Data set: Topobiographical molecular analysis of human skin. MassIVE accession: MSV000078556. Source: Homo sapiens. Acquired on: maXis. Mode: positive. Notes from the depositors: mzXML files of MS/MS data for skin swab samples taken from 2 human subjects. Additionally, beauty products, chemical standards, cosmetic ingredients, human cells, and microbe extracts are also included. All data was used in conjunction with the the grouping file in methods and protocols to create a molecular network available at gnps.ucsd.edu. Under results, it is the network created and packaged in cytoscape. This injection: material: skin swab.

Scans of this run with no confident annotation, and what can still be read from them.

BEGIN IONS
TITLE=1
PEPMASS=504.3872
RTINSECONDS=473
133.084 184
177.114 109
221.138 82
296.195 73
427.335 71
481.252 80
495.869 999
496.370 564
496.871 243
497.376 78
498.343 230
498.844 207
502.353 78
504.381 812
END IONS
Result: Composition C27H54NO7+; not identified further. This scan alone may not settle the call. Much of the strong signal is not assigned to this ion.

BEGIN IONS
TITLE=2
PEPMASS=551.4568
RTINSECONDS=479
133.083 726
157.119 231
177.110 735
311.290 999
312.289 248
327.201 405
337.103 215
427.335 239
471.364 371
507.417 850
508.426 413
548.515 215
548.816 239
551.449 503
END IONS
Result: Ion formula probably C30H63O8+. This scan alone may not settle the call. Much of the strong signal is not assigned to this ion.

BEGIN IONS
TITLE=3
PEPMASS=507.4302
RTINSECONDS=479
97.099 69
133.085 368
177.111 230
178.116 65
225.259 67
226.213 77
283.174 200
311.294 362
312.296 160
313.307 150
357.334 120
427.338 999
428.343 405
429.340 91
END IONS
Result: Ion formula probably C28H59O7+. This ion alone may not settle the call. Confidence 0.63.
Assigned peaks: m/z 97.099 C7H13+; m/z 283.174 C12H27O7+; m/z 313.307 C20H41O2+; m/z 357.334 C22H45O3+; m/z 427.338 C25H47O5+ loss of C3H12O2

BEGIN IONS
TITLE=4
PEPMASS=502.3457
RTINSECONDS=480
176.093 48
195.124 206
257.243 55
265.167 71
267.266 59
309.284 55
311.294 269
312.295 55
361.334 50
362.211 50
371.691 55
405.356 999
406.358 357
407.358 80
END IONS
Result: Ion formula probably C23H52NO8S+. Confidence 0.67.
Assigned peaks: m/z 176.093 C7H14NO4+; m/z 267.266 C18H35O+; m/z 311.294 C20H39O2+; m/z 405.356 C23H49O5+ loss of H3NO3S

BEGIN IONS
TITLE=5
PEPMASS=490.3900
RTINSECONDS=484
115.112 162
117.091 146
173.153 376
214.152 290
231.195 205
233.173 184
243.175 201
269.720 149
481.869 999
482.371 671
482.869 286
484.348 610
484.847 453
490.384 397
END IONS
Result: Ion formula probably C30H52NO4+. This scan alone may not settle the call. Much of the strong signal is not assigned to this ion.

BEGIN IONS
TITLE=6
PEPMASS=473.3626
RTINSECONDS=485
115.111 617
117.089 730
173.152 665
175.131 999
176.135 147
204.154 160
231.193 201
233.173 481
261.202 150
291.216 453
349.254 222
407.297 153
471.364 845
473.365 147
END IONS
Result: Ion formula probably C30H49O4+. This scan alone may not settle the call. Confidence 0.60.
Assigned peaks: m/z 115.111 C7H15O+; m/z 117.089 C6H13O2+; m/z 173.152 C10H21O2+; m/z 175.131 C9H19O3+; m/z 231.193 C13H27O3+; m/z 233.173 C12H25O4+; m/z 261.202 C14H29O4+; m/z 407.297 C28H39O2+ loss of C2H10O2; m/z 473.365 C30H49O4+ (precursor)
Possible structures (probability): Cycloastragenol, CC(C)(O)C1CCC(C)(C2C(O)CC3(C)C4CC(O)C5C(C)(C)C(O)CCC56CC46CCC23C)O1 as [M+H-H2O]+, p=0.11; Argentatine A, CC(C)(O)C1CCC(C)(C2C(O)CC3(C)C4CCC5C(C)(C)C(=O)CCC56CC46CCC23C)O1 as [M+H]+, p=0.04; Incanilin, CC(C)(O)C1CCC(C)(C2C(O)CC3(C)C4=C(CCC23C)C2(C)CCC(=O)C(C)(C)C2CC4)O1 as [M+H]+, p=0.03; other, p=0.82

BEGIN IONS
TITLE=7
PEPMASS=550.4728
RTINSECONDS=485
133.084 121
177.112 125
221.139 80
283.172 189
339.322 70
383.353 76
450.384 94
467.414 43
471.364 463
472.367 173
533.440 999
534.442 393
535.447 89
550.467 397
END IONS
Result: Ion formula probably C30H64NO7+. This scan alone may not settle the call. Confidence 0.68.
Assigned peaks: m/z 283.172 C12H27O7+; m/z 533.440 C30H61O7+ loss of NH3; m/z 550.467 C30H64NO7+ (precursor)
Possible structures for C30H60O7 [M+NH4]+ (probability): CCCCCCCCC=CCCCCCCCCOCCOCCOCCOCCOCCOCCO, p=0.34; other, p=0.66

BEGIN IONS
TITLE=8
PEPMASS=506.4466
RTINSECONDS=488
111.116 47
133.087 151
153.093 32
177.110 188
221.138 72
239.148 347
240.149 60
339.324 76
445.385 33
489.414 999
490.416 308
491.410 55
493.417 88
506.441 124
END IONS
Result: [M+NH4]+ of C28H56O6; a weak lead is CCCCCCCCC=CCCCCCCCCOCCOCCOCCOCCOCCO or something close to it. Confidence 0.57.
Assigned peaks: m/z 111.116 C8H15+; m/z 239.148 C10H23O6+; m/z 489.414 C28H57O6+ loss of NH3; m/z 506.441 C28H60NO6+ (precursor)
Possible structures for C28H56O6 [M+NH4]+ (probability): CCCCCCCCC=CCCCCCCCCOCCOCCOCCOCCOCCO, p=0.57; other, p=0.43

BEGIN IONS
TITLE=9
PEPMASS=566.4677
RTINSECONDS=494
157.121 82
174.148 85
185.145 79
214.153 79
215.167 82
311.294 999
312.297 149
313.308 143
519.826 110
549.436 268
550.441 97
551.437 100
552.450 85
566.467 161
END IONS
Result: [M+NH4]+ of C30H60O8; a weak lead is CCCCCCCCCCCCCCCCCC(=O)OCCOCCOCCOCCOCCOCCO or something close to it. This scan alone may not settle the call. Confidence 0.59.
Assigned peaks: m/z 157.121 C9H17O2+; m/z 174.148 C9H20NO2+; m/z 311.294 C20H39O2+; m/z 313.308 C20H41O2+; m/z 549.436 C30H61O8+ loss of NH3; m/z 552.450 C29H62NO8+ loss of CH2
Possible structures for C30H60O8 [M+NH4]+ (probability): CCCCCCCCCCCCCCCCCC(=O)OCCOCCOCCOCCOCCOCCO, p=0.59; other, p=0.41

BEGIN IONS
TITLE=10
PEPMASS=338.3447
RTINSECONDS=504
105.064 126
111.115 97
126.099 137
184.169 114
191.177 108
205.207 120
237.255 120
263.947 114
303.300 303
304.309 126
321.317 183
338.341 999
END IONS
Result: Likely the lipid FA 22:1 amide (C22H43NO, [M+H]+). This scan alone may not settle the call. Confidence 0.76.
Assigned peaks: m/z 111.115 C8H15+; m/z 184.169 C11H22NO+; m/z 237.255 C17H33+; m/z 303.300 C22H39+ loss of H2O + NH3; m/z 321.317 C22H41O+ loss of NH3; m/z 338.341 C22H44NO+ (precursor)

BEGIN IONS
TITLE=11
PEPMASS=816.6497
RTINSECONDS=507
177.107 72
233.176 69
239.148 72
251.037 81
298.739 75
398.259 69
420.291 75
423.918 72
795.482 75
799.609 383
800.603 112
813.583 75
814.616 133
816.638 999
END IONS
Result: Ion formula probably C46H90NO10+. This scan alone may not settle the call.

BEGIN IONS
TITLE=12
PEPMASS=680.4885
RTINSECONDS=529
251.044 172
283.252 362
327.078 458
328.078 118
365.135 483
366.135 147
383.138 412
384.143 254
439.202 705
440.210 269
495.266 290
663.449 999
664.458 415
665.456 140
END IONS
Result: Likely Tris(2,4-di-tert-butylphenyl)phosphate, CC(C)(C)c1ccc(OP(=O)(Oc2ccc(C(C)(C)C)cc2C(C)(C)C)Oc2ccc(C(C)(C)C)cc2C(C)(C)C)c(C(C)(C)C)c1 (C42H63O4P, [M+NH4]+). Confidence 0.80.
Assigned peaks: m/z 251.044 C12H12O4P+; m/z 383.138 C22H24O4P+; m/z 439.202 C26H32O4P+; m/z 495.266 C30H40O4P+; m/z 663.449 C42H64O4P+ loss of NH3
Possible structures for C42H63O4P [M+NH4]+ (probability): Tris(2,4-di-tert-butylphenyl)phosphate, CC(C)(C)c1ccc(OP(=O)(Oc2ccc(C(C)(C)C)cc2C(C)(C)C)Oc2ccc(C(C)(C)C)cc2C(C)(C)C)c(C(C)(C)C)c1, p=0.80; other, p=0.20

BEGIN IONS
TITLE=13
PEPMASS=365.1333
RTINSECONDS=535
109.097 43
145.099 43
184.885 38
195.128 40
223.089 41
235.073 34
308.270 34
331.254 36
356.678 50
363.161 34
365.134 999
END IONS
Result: Ion formula probably C20H22NaO5+. This scan alone may not settle the call.

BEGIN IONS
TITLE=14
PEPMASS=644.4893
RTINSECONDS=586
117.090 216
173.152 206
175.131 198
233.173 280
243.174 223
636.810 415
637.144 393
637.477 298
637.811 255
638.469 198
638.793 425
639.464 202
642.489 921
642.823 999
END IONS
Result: Ion formula probably C32H70NO11+.

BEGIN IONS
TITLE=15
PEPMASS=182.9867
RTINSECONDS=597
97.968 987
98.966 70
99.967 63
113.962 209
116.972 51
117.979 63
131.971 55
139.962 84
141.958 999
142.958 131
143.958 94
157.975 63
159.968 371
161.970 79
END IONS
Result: Likely inorganic or metal-containing ion. Confidence 0.80.

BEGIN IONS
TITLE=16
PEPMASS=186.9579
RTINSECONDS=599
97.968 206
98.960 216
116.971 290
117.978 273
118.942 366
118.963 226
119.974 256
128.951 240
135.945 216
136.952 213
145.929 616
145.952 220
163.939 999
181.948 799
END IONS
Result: Likely inorganic or metal-containing ion. This scan alone may not settle the call. Confidence 0.76.
